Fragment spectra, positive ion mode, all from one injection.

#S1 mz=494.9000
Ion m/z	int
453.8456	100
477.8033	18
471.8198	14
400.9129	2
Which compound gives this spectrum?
Reads as inorganic or metal-containing ion. A better scan would help confirm this. (p = 0.78). RT 5.3 min.

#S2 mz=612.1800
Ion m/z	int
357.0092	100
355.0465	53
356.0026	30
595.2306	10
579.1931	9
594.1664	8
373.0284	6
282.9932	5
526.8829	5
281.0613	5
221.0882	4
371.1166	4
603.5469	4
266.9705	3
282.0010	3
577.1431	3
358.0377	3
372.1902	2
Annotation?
Reads as siloxane background ion. A better scan would help confirm this. (p = 0.91). RT 3.9 min.

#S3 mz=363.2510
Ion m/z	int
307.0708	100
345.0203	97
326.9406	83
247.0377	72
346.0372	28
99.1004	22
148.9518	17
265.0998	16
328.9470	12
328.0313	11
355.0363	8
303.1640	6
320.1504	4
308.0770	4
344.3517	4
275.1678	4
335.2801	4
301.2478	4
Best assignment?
Best ion formula, uncertain: C22H35O4+. A better scan would help confirm this. Some main peaks are unassigned, so the spectrum may be mixed. RT 4.8 min.

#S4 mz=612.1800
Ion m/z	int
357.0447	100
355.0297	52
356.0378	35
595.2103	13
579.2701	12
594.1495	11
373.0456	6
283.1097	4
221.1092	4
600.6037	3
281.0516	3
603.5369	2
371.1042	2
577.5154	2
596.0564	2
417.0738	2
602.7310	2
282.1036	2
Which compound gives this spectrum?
Reads as siloxane background ion. A better scan would help confirm this. (p = 0.92). RT 4.9 min.

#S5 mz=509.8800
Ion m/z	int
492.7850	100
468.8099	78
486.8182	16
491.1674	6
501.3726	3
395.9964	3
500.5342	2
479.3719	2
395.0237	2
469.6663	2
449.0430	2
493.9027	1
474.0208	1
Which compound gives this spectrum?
Reads as inorganic or metal-containing ion. A better scan would help confirm this. (p = 0.78). RT 5.4 min.

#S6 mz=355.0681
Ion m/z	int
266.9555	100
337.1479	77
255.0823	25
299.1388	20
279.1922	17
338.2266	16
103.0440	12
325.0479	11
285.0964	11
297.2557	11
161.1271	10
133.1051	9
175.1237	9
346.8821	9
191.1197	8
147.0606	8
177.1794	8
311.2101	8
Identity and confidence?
Reads as siloxane background ion. A better scan would help confirm this. (p = 0.93). RT 4.5 min.

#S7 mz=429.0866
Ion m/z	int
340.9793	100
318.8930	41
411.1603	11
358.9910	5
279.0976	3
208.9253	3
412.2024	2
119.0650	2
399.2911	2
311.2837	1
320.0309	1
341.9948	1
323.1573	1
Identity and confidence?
Reads as inorganic or metal-containing ion. (p = 0.80). RT 4.9 min.

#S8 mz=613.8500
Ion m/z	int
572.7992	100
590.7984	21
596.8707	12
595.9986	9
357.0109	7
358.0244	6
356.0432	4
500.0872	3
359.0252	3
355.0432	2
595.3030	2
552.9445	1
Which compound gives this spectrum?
Reads as inorganic or metal-containing ion. A better scan would help confirm this. (p = 0.78). RT 5.4 min.

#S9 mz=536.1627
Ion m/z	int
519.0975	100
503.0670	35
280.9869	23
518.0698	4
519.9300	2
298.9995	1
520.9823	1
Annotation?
Reads as siloxane background ion. A better scan would help confirm this. (p = 0.93). RT 4.4 min.

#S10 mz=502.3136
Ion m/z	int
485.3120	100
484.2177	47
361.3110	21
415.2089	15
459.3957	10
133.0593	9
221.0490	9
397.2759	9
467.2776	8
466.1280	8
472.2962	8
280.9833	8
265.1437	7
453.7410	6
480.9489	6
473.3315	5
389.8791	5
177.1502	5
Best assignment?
Best ion formula, uncertain: C29H44NO6+. A better scan would help confirm this. (p = 0.70). RT 4.6 min.

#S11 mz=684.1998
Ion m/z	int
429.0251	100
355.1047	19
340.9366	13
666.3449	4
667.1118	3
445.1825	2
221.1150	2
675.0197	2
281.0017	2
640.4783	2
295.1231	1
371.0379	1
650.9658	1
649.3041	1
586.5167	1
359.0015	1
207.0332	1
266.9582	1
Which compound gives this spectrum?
Reads as siloxane background ion. A better scan would help confirm this. (p = 0.93). RT 4.8 min.

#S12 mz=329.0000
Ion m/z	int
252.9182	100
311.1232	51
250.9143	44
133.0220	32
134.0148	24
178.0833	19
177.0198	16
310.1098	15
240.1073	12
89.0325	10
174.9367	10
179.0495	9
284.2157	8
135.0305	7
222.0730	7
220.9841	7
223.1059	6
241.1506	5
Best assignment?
Best ion formula, uncertain: C10H14KN2O4S2+. A better scan would help confirm this. Some main peaks are unassigned, so the spectrum may be mixed. RT 3.9 min.

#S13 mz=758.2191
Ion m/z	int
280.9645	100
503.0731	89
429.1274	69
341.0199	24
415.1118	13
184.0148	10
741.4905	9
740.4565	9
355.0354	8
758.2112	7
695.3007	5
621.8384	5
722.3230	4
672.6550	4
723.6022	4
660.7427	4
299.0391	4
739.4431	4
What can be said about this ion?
Reads as siloxane background ion. A better scan would help confirm this. (p = 0.92). RT 4.0 min.

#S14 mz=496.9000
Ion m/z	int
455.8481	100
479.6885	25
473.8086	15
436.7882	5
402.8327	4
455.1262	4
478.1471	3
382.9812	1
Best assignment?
Reads as inorganic or metal-containing ion. A better scan would help confirm this. (p = 0.78). RT 5.3 min.

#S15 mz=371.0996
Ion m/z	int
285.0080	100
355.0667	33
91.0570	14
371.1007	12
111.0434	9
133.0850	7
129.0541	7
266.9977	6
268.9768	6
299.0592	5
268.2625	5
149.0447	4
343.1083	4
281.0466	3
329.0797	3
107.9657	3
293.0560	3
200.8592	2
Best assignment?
By mass alone: 133.0850 C6H13O3+, 129.0541 C6H9O3+, 111.0434 C6H7O2+. RT 3.6 min.

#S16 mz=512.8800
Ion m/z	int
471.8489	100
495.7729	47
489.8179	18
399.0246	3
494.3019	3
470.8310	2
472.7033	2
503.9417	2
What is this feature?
Reads as inorganic or metal-containing ion. (p = 0.80). RT 5.4 min.

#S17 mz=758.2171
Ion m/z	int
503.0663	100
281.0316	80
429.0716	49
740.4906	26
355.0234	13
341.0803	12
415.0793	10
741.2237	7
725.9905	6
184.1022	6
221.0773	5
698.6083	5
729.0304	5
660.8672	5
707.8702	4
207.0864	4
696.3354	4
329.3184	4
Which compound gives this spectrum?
Reads as siloxane background ion. A better scan would help confirm this. (p = 0.93). RT 5.0 min.

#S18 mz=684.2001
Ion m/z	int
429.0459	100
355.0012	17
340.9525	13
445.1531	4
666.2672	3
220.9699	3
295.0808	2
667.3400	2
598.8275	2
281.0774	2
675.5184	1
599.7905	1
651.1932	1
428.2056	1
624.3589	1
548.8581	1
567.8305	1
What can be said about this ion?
Reads as siloxane background ion. A better scan would help confirm this. (p = 0.93). RT 3.7 min.

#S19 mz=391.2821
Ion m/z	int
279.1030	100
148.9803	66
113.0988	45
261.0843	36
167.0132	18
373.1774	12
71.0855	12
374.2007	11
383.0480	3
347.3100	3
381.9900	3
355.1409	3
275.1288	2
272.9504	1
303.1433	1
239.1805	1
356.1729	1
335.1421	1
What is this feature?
Best ion formula, uncertain: C24H39O4+. A better scan would help confirm this. Some main peaks are unassigned, so the spectrum may be mixed. RT 3.4 min.

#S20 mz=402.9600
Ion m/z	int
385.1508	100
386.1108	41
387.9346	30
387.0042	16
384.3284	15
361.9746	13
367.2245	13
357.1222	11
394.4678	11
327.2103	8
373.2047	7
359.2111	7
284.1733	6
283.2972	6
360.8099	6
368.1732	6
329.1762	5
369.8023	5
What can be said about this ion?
Reads as inorganic or metal-containing ion. A better scan would help confirm this. (p = 0.73). RT 5.1 min.

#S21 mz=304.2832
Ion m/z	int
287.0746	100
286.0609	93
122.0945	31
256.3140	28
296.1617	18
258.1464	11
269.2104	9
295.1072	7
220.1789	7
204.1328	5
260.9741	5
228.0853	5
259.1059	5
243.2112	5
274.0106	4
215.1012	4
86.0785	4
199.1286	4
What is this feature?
Best ion formula, uncertain: C17H38NO3+. A better scan would help confirm this. Some main peaks are unassigned, so the spectrum may be mixed. RT 3.6 min.

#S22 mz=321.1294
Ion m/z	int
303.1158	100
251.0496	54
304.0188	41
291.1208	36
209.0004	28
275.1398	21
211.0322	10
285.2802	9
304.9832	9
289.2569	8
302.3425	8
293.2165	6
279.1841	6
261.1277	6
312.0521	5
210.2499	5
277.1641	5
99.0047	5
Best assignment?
Best ion formula, uncertain: C15H22NaO6+. A better scan would help confirm this. RT 5.1 min.

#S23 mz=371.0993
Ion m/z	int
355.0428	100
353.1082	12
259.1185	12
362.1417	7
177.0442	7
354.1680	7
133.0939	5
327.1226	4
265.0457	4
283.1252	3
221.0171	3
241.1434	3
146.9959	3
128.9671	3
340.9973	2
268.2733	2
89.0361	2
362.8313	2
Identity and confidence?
Reads as siloxane background ion. A better scan would help confirm this. (p = 0.93). RT 4.6 min.

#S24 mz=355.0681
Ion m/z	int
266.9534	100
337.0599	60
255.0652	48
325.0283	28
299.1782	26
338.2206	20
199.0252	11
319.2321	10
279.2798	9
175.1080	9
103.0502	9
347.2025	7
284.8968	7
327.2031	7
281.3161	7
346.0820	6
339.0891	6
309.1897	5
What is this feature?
Reads as siloxane background ion. A better scan would help confirm this. (p = 0.93). RT 3.5 min.

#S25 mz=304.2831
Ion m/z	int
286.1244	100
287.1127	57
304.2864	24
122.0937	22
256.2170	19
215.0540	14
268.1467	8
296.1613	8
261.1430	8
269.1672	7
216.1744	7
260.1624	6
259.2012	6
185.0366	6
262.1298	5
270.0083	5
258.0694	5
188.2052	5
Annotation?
The ion is C17H38NO3+. A better scan would help confirm this. Some main peaks are unassigned, so the spectrum may be mixed. RT 4.8 min.

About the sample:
Organism or sample type: Homo sapiens
Mass spectrometer: LTQ Orbitrap Velos
Preparation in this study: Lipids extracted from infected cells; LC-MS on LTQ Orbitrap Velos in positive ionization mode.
Sample: dose: MOI 5; time: 0 h post-infection; method: lipidomics, positive ionization, LTQ Orbitrap Velos; treatment: icSARS-CoV infection; material: cells; strain: 2B4
Data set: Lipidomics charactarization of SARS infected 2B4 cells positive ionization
